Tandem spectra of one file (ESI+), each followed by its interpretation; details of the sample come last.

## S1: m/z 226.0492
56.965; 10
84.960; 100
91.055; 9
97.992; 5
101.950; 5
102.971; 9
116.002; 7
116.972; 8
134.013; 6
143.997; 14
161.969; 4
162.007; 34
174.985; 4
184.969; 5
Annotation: Likely inorganic or metal-containing ion. Eluted at 6.4 min.

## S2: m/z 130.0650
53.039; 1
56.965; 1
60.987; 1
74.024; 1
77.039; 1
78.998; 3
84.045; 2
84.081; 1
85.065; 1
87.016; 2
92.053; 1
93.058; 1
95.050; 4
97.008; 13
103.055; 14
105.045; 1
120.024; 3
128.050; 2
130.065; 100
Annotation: Ion formula C9H8N+; adduct and structure open. Eluted at 6.4 min.

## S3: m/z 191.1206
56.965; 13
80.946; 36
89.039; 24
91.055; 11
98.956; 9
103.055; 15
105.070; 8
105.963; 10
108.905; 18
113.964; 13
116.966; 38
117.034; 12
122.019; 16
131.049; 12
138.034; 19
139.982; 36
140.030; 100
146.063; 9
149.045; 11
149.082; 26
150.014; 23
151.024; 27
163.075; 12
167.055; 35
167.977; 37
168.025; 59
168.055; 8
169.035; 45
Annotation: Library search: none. No formula scored well. Eluted at 6.4 min.

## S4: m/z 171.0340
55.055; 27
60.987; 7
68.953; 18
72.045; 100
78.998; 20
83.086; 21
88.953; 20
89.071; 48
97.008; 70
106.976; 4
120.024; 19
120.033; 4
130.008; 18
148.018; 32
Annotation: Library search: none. No formula scored well. By mass alone: 55.055 C4H7+. Eluted at 6.4 min.

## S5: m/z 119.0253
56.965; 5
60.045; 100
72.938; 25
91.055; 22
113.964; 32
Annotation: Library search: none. No formula scored well. Eluted at 6.5 min.

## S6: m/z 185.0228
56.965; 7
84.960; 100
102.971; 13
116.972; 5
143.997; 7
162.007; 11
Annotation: Reads as calcium adduct ion (CaC5H9N2O3+). Eluted at 6.5 min.

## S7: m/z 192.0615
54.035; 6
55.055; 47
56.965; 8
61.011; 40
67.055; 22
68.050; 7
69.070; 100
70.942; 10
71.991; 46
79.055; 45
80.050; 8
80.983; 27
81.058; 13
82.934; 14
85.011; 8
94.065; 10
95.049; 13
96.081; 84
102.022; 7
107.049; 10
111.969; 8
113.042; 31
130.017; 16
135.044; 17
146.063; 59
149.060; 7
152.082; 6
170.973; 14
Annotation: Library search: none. No formula scored well. By mass alone: 107.049 C7H7O+, 96.081 C6H10N+, 95.049 C6H7O+, 94.065 C6H8N+, 80.050 C5H6N+. Eluted at 6.5 min.

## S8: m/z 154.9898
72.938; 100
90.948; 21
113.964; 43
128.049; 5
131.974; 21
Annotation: Likely inorganic or metal-containing ion. Eluted at 6.5 min.

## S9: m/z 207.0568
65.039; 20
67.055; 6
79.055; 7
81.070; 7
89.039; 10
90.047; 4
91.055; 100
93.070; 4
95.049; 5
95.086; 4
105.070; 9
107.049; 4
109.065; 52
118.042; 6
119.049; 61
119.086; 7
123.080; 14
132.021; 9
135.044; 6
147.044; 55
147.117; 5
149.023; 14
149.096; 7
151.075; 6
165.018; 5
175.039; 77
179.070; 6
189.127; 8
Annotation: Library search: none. No formula scored well. By mass alone: 105.070 C8H9+, 91.055 C7H7+, 89.039 C7H5+, 79.055 C6H7+, 65.039 C5H5+. Eluted at 6.6 min.

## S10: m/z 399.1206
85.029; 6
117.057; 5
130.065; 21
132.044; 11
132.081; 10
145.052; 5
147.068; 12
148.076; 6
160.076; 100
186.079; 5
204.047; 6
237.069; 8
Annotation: Tentatively COc1cccc2[nH]cc(CC(=NO)SC3OC(CO)C(O)C(O)C3O)c12 or a related isomer (C17H22N2O7S, [M+H]+). Eluted at 6.6 min.
Possible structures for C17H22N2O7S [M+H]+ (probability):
  0.34 COc1cccc2[nH]cc(CC(=NO)SC3OC(CO)C(O)C(O)C3O)c12
  0.04 COc1cccc2[nH]cc(CC(S)=NOC3OC(CO)C(O)C(O)C3O)c12 (in silico)
  0.62 something else

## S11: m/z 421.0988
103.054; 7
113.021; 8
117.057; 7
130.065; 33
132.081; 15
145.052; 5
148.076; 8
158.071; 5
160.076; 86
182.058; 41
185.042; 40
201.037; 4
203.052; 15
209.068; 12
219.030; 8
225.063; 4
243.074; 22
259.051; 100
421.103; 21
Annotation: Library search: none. Ranked ion formulas (unconfirmed): C20H18N2NaO7+ 0.12. By mass alone: 132.081 C9H10N+, 130.065 C9H8N+, 103.054 C8H7+. Eluted at 6.6 min.

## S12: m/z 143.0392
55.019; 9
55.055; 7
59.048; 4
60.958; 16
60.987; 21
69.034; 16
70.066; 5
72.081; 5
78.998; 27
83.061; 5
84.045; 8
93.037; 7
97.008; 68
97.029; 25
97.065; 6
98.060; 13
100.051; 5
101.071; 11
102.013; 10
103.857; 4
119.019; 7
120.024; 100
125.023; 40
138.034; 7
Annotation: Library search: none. No formula scored well. By mass alone: 98.060 C5H8NO+, 97.065 C6H9O+, 84.045 C4H6NO+, 69.034 C4H5O+, 55.055 C4H7+. Eluted at 6.6 min.

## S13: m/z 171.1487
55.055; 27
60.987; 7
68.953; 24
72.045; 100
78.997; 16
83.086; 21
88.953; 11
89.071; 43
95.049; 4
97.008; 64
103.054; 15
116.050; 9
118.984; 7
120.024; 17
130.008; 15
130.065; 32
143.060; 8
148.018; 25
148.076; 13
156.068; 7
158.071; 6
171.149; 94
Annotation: Ion C9H19N2O+, likely [M+H]+ of C9H18N2O; structure open. Eluted at 6.6 min.

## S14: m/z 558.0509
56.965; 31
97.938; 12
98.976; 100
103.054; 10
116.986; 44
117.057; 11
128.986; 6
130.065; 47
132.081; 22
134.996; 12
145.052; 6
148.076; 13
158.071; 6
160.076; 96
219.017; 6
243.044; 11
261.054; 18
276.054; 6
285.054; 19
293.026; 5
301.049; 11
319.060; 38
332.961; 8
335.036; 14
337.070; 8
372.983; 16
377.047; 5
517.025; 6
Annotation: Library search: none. No formula scored well. By mass alone: 158.071 C9H8N3+, 132.081 C9H10N+, 130.065 C9H8N+, 103.054 C8H7+. Eluted at 6.6 min.

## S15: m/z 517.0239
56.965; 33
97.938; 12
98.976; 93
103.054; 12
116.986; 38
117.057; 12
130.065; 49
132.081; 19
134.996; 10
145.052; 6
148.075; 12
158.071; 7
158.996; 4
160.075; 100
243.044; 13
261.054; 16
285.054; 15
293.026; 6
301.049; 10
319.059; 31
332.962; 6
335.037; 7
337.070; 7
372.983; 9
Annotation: Reads as calcium adduct ion (CaC17H16N3O12Na+). Eluted at 6.6 min.

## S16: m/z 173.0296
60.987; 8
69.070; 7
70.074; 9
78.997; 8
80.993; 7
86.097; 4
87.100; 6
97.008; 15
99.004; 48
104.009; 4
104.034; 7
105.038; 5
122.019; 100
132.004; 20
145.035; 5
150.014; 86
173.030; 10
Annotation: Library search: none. No formula scored well. By mass alone: 104.034 C3H6NO3+. Eluted at 6.6 min.

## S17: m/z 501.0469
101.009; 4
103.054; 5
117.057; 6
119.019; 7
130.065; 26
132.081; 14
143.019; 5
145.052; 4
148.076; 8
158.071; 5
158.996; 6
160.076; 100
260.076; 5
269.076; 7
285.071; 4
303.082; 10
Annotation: Reads as calcium adduct ion (CaC17H21N2O11S+). Eluted at 6.6 min.

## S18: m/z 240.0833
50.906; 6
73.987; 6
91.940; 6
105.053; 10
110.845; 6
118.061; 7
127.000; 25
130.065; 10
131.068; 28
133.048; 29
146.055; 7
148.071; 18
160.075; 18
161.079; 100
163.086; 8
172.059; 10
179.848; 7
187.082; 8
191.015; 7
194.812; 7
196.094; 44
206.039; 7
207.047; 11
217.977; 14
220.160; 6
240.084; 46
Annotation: Tentative composition C9H15NNaO5+. This ion alone may not settle the call. Eluted at 6.6 min.

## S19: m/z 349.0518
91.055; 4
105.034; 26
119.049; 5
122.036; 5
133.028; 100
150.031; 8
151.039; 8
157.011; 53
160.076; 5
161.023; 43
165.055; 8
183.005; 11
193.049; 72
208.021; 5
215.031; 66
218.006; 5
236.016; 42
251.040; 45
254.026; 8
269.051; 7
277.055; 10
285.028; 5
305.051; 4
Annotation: Tentatively COc1cc(C=CC(=O)OC(CC(=O)O)C(=O)O)cc(O)c1O or a related isomer (C14H14O9, [M+Na]+). Likely class: Cinnamic acids and derivatives. Eluted at 6.7 min.
Possible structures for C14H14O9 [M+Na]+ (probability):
  0.26 COc1cc(C=CC(=O)OC(CC(=O)O)C(=O)O)cc(O)c1O
  0.74 something else

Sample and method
Species: Arabidopsis thaliana
Acquired on: Q Exactive
Sample metadata: setting: ambient light; genotype: wild type (Col); treatment: wounding; extract: methanol-water (1:1); material: leaves; time: 0 h after wounding; method: C18 reverse phase, positive ESI, Q Exactive
Title: Athaliana WT mutant 0-6h positive mode
Accession: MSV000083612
